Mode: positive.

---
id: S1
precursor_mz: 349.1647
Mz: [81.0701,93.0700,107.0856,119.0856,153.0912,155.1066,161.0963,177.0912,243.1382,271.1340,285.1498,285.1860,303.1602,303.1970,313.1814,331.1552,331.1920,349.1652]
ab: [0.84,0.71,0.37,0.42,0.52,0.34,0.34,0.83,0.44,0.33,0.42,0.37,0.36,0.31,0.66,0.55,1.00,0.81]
label: ["C6H9+","C7H9+","C8H11+","C9H11+","C9H13O2+","C9H15O2+","C11H13O+","C11H13O2+","C16H19O2+","C17H19O3+",null,null,"C18H23O4+",null,null,"C19H23O5+",null,"C19H25O6+ (precursor)"]
Assignment: The ion is C19H25O6+. Retention time: 7.0 min.
Candidates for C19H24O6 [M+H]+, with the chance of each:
- Abyssomicin I, CC1CCC(=O)C2=C3OC4(C)C(C)CC3(OC2=O)C(C=CC1O)C4O, p=8%
- Abybetaomicin H, CC1CC(C)C(=O)C2=C3OC4C(C)CC3(OC2=O)C(CCC1=O)C4O, p=5%
- none of these, p=87%

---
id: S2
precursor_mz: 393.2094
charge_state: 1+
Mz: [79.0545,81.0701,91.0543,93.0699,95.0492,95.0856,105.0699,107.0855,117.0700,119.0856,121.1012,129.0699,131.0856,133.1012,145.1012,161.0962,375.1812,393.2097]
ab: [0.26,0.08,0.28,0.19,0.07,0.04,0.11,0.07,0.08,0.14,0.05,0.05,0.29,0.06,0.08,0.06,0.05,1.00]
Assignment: Candidate ion formulas, none certain: C22H33O4S+ (93% of fragment height). Fragments with one fitting formula: 133.1012 C10H13+, 131.0856 C10H11+, 129.0699 C10H9+, 121.1012 C9H13+, 119.0856 C9H11+, 117.0700 C9H9+, 107.0855 C8H11+, 105.0699 C8H9+, 95.0856 C7H11+, 95.0492 C6H7O+, 93.0699 C7H9+, 91.0543 C7H7+, 81.0701 C6H9+, 79.0545 C6H7+. Possible markers: 91.0543 (benzyl or tropylium). Retention time: 6.6 min.

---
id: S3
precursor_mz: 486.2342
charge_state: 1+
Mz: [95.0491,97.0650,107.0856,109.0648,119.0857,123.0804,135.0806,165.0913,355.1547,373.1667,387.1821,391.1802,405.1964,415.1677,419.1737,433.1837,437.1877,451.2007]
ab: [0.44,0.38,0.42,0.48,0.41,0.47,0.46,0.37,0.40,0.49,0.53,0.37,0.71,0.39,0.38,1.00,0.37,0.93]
label: ["C6H7O+","C6H9O+","C8H11+","C7H9O+","C9H11+","C8H11O+","C9H11O+","C10H13O2+","C21H23O5+",null,null,null,null,null,null,null,null,null]
Assignment: Likely formula C23H32O10 ([M+NH4]+, ion C23H36NO10+). Retention time: 6.5 min.

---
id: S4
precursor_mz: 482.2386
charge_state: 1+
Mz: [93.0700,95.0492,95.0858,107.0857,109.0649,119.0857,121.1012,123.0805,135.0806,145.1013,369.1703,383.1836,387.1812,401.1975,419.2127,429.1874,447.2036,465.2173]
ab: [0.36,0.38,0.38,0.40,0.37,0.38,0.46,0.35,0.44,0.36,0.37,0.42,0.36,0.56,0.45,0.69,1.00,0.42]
label: ["C7H9+","C6H7O+","C7H11+","C8H11+","C7H9O+","C9H11+","C9H13+","C8H11O+","C9H11O+",null,"C22H25O5+",null,"C22H27O6+",null,null,null,null,null]
Assignment: The ion is C24H36NO9+. Retention time: 7.1 min.

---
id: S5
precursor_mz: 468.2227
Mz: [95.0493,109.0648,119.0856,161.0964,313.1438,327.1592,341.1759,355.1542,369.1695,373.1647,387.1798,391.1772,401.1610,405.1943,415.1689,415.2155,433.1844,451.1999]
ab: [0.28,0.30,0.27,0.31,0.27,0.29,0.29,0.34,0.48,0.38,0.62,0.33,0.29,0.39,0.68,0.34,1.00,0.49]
label: ["C6H7O+","C7H9O+","C9H11+","C11H13O+",null,"C20H23O4+","C21H25O4+","C21H23O5+","C22H25O5+","C21H25O6+","C22H27O6+",null,"C22H25O7+",null,null,null,null,null]
Assignment: Likely formula C23H30O9 ([M+NH4]+, ion C23H34NO9+). Retention time: 6.7 min.

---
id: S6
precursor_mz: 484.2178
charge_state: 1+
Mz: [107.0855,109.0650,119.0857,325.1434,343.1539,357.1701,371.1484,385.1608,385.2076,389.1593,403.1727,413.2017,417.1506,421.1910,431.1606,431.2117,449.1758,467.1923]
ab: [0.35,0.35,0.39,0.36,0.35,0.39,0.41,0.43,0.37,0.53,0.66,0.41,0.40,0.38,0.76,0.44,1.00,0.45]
label: ["C8H11+","C7H9O+","C9H11+","C20H21O4+","C20H23O5+","C21H25O5+","C21H23O6+",null,null,"C21H25O7+",null,null,null,null,null,null,null,"C23H31O10+"]
Assignment: Likely formula C23H30O10 ([M+NH4]+, ion C23H34NO10+). A better scan would help confirm this. Retention time: 6.3 min.

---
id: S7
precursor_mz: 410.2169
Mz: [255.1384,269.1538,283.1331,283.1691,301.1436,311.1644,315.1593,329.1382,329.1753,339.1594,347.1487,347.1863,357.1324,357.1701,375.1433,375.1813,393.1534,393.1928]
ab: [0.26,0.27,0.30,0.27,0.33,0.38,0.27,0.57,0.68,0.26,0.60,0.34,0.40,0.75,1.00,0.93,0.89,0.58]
label: [null,"C18H21O2+","C18H19O3+","C19H23O2+","C18H21O4+","C20H23O3+","C19H23O4+","C19H21O5+","C20H25O4+","C21H23O4+","C19H23O6+","C20H27O5+",null,"C21H25O5+",null,"C21H27O6+",null,null]
Assignment: Likely formula C21H28O7 ([M+NH4]+, ion C21H32NO7+). Retention time: 6.3 min.

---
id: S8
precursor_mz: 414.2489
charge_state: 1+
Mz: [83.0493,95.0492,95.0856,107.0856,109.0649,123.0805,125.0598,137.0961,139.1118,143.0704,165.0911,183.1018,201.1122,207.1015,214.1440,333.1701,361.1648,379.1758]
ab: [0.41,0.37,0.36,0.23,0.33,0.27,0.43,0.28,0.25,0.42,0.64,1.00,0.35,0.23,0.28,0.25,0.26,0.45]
label: ["C5H7O+","C6H7O+","C7H11+","C8H11+","C7H9O+","C8H11O+","C7H9O2+","C9H13O+","C9H15O+","C7H11O3+","C10H13O2+","C10H15O3+","C10H17O4+","C12H15O3+","C11H20NO3+","C19H25O5+",null,null]
Assignment: Likely formula C21H35NO7 ([M+H]+, ion C21H36NO7+). Retention time: 7.0 min.

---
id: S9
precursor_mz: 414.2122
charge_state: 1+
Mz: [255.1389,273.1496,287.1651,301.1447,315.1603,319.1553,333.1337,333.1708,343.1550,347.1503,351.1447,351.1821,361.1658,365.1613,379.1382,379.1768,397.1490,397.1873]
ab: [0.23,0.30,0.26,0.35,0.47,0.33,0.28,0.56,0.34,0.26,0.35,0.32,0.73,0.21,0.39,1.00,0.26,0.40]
label: ["C17H19O2+","C17H21O3+","C18H23O3+",null,"C19H23O4+",null,"C18H21O6+","C19H25O5+","C20H23O5+",null,"C18H23O7+",null,"C20H25O6+",null,null,null,null,null]
Assignment: Likely formula C20H28O8 ([M+NH4]+, ion C20H32NO8+). Retention time: 6.3 min.

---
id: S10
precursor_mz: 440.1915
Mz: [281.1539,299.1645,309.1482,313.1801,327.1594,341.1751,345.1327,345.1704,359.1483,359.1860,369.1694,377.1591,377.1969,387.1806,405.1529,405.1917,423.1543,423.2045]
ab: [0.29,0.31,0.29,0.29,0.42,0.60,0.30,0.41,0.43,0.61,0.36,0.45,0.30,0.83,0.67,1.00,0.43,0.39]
label: ["C19H21O2+","C19H23O3+","C20H21O3+","C20H25O3+","C20H23O4+",null,"C19H21O6+","C20H25O5+","C20H23O6+",null,null,"C20H25O7+",null,null,null,null,null,null]
Assignment: Likely formula C21H26O9 ([M+NH4]+, ion C21H30NO9+). A better scan would help confirm this. Retention time: 6.6 min.

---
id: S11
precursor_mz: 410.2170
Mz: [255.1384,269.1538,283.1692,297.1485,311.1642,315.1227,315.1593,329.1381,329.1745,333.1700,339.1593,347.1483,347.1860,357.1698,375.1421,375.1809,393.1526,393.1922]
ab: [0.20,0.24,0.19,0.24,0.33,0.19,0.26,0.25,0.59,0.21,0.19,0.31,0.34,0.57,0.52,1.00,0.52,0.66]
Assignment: Candidate ion formulas, none certain: C21H32NO7+ (80% of fragment height). If right, neutral C21H28O7, [M+NH4]+. If C21H32NO7+: fragments: 393.1922 C21H29O7+, 375.1809 C21H27O6+, 357.1698 C21H25O5+, 347.1860 C20H27O5+, 347.1483 C19H23O6+, 339.1593 C21H23O4+, 333.1700 C19H25O5+, 329.1745 C20H25O4+, 329.1381 C19H21O5+, 315.1593 C19H23O4+, 315.1227 C18H19O5+, 311.1642 C20H23O3+, 297.1485 C19H21O3+, 283.1692 C19H23O2+, 269.1538 C18H21O2+. Losses from the precursor: H2O + NH3 to 375.1809. Retention time: 6.8 min.

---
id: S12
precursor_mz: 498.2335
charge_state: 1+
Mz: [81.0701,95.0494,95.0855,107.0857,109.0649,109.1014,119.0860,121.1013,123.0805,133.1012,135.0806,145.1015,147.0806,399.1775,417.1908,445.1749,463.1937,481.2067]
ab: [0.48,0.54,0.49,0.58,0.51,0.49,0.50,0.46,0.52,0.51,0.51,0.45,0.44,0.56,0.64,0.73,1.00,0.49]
label: ["C6H9+","C6H7O+","C7H11+","C8H11+","C7H9O+","C8H13+","C9H11+","C9H13+","C8H11O+","C10H13+","C9H11O+",null,"C10H11O+",null,"C23H29O7+",null,null,"C24H33O10+"]
Assignment: The ion is C24H36NO10+. Retention time: 6.9 min.

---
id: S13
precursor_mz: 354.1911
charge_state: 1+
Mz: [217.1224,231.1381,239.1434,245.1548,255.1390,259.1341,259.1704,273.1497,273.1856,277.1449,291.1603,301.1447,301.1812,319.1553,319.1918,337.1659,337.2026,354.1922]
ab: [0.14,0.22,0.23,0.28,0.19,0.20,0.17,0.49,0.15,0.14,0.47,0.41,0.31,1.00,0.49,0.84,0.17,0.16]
label: ["C14H17O2+","C15H19O2+","C17H19O+","C16H21O2+","C17H19O2+","C16H19O3+","C17H23O2+","C17H21O3+",null,null,"C17H23O4+",null,null,null,null,"C18H25O6+",null,"C18H28NO6+ (precursor)"]
Assignment: Likely formula C18H24O6 ([M+NH4]+, ion C18H28NO6+). Retention time: 6.9 min.

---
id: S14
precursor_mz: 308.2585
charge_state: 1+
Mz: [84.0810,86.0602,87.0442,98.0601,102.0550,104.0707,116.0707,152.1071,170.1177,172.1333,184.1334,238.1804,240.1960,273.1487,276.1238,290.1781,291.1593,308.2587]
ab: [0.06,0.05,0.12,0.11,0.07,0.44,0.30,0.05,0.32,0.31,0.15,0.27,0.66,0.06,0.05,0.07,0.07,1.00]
label: ["C5H10N+","C4H8NO+","C4H7O2+","C5H8NO+","C4H8NO2+","C4H10NO2+","C5H10NO2+","C9H14NO+","C9H16NO2+","C9H18NO2+","C10H18NO2+","C14H24NO2+","C14H26NO2+",null,null,null,null,"C19H34NO2+ (precursor)"]
Assignment: Ion formula probably C19H34NO2+. Retention time: 6.7 min.

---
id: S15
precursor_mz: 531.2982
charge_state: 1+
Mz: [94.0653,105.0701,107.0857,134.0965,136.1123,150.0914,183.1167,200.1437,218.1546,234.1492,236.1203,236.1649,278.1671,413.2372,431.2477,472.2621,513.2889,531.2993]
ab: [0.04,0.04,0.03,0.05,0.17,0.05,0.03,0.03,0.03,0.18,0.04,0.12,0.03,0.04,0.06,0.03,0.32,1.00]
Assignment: Candidate ion formulas, none certain: C26H44N4NaO4S+ (100% of fragment height). Losses from the precursor: H2O to 513.2889. Fragments with one fitting formula: 150.0914 C9H12NO+, 136.1123 C9H14N+, 134.0965 C9H12N+, 107.0857 C8H11+, 105.0701 C8H9+, 94.0653 C6H8N+. Retention time: 7.2 min.

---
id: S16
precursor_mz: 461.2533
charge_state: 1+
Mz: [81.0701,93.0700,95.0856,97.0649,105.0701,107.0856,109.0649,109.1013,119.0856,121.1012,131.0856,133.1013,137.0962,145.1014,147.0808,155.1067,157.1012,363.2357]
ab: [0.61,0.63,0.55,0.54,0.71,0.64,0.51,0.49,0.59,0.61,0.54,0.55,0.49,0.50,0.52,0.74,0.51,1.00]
label: ["C6H9+","C7H9+","C7H11+","C6H9O+","C8H9+","C8H11+","C7H9O+","C8H13+","C9H11+","C9H13+","C10H11+","C10H13+","C9H13O+",null,"C10H11O+","C9H15O2+","C12H13+",null]
Assignment: Likely formula C26H36O7 ([M+H]+, ion C26H37O7+). Retention time: 7.2 min.

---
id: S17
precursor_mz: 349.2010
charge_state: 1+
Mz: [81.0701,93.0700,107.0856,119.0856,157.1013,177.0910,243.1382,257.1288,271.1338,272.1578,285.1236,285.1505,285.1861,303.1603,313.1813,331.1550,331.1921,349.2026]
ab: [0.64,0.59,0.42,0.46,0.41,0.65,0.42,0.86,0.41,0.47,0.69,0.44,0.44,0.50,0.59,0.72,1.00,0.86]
label: ["C6H9+","C7H9+","C8H11+","C9H11+","C12H13+","C11H13O2+","C16H19O2+",null,"C17H19O3+",null,null,null,"C19H25O2+","C18H23O4+",null,null,null,"C20H29O5+ (precursor)"]
Assignment: Likely formula C20H28O5 ([M+H]+, ion C20H29O5+). Retention time: 7.0 min.

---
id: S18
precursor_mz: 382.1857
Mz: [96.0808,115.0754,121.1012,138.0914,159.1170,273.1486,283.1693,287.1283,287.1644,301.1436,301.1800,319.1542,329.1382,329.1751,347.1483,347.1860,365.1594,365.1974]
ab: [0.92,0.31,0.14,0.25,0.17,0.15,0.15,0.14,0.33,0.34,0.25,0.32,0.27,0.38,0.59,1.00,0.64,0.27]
label: [null,"C6H11O2+","C9H13+",null,"C12H15+","C17H21O3+",null,"C17H19O4+","C18H23O3+","C18H21O4+",null,"C18H23O5+","C19H21O5+",null,"C19H23O6+",null,"C19H25O7+",null]
Assignment: The ion is C19H28NO7+. Retention time: 6.6 min.

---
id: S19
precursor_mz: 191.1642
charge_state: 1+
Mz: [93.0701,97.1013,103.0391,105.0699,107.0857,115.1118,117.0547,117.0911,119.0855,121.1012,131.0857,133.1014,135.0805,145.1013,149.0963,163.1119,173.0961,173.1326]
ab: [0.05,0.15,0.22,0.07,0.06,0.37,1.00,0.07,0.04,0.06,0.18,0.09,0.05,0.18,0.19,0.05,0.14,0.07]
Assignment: Ion formula probably C10H23O3+. Much of the strong signal is not assigned to this ion. Retention time: 7.1 min.

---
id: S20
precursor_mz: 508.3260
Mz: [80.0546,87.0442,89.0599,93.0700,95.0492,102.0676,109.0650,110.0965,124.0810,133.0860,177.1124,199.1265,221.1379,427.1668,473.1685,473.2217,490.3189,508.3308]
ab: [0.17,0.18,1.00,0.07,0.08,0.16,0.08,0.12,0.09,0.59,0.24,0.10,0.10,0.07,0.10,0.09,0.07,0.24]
label: [null,"C4H7O2+",null,"C7H9+","C6H7O+",null,"C7H9O+","C7H12N+",null,null,null,null,null,null,null,null,null,"C28H46NO7+ (precursor)"]
Assignment: Ion formula probably C28H46NO7+. A better scan would help confirm this. Retention time: 6.3 min.

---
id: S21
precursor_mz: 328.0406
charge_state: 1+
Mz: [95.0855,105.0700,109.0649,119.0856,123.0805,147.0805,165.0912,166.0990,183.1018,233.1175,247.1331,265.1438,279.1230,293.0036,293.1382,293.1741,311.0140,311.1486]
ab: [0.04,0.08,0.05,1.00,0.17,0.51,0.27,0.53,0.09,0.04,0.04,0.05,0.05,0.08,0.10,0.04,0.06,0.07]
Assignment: Candidate ion formulas, none certain: C14H15ClNO4S+ (73% of fragment height). Fragments with one fitting formula: 123.0805 C8H11O+, 119.0856 C9H11+, 105.0700 C8H9+. Retention time: 7.0 min.

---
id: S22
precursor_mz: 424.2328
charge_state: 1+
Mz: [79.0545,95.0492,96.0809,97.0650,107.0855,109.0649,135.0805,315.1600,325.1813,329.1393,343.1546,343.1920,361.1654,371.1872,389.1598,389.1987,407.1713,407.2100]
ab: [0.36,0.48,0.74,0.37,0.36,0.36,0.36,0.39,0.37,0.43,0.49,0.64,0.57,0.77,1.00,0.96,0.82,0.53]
label: ["C6H7+","C6H7O+",null,"C6H9O+","C8H11+","C7H9O+","C9H11O+","C19H23O4+",null,"C19H21O5+","C20H23O5+",null,"C20H25O6+",null,null,null,null,null]
Assignment: The ion is C22H34NO7+. Retention time: 7.1 min.

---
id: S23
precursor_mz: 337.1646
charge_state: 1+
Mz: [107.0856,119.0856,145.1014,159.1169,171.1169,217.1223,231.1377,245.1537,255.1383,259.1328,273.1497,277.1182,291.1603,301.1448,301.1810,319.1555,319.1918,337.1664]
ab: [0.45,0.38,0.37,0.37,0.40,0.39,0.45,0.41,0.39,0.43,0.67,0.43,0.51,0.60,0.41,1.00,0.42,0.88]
label: ["C8H11+","C9H11+",null,"C12H15+","C13H15+","C14H17O2+","C15H19O2+","C16H21O2+","C17H19O2+","C16H19O3+","C17H21O3+",null,"C17H23O4+",null,null,null,null,"C18H25O6+ (precursor)"]
Assignment: Likely formula C18H24O6 ([M+H]+, ion C18H25O6+). Retention time: 6.3 min.

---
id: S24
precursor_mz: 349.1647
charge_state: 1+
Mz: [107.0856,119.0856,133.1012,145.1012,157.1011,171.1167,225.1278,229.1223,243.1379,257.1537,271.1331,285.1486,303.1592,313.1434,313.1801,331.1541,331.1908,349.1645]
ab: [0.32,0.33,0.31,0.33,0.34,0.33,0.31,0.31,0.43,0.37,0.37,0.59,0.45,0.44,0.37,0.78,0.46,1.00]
label: ["C8H11+","C9H11+","C10H13+",null,"C12H13+","C13H15+","C16H17O+","C15H17O2+","C16H19O2+","C17H21O2+","C17H19O3+","C18H21O3+","C18H23O4+","C19H21O4+",null,"C19H23O5+",null,"C19H25O6+ (precursor)"]
Assignment: Likely formula C19H24O6 ([M+H]+, ion C19H25O6+). Retention time: 6.5 min.

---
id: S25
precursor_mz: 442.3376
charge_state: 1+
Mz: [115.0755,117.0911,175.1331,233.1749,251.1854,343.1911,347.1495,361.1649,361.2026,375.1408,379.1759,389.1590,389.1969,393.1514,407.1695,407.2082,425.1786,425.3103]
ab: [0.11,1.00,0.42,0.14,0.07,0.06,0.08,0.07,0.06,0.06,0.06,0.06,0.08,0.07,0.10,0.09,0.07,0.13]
label: ["C6H11O2+","C6H13O2+","C9H19O3+","C12H25O4+","C12H27O5+",null,null,null,null,null,null,null,null,null,null,null,null,"C21H45O8+"]
Assignment: Tentatively PPG (7), CC(O)COC(C)COC(C)COC(C)COC(C)COC(C)COC(C)CO or a related isomer (C21H44O8, [M+NH4]+). A better scan would help confirm this. Retention time: 7.1 min.
Candidates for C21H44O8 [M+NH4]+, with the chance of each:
- PPG (7), CC(O)COC(C)COC(C)COC(C)COC(C)COC(C)COC(C)CO, p=7%
- OCCCOCCCOCCCOCCCOCCCOCCCOCCCO, p=3%
- none of these, p=90%

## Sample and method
Source given for the study: environmental samples
MS platform: Q Exactive
Preparation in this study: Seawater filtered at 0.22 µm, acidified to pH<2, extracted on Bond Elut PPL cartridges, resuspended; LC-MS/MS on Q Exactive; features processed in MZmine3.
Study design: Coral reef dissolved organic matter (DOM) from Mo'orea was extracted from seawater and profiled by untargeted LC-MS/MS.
Method: Q Exactive LC-MS/MS, PPL extract
Setting: coral reef, Mo'orea
Material: seawater DOM (PPL extract)
Data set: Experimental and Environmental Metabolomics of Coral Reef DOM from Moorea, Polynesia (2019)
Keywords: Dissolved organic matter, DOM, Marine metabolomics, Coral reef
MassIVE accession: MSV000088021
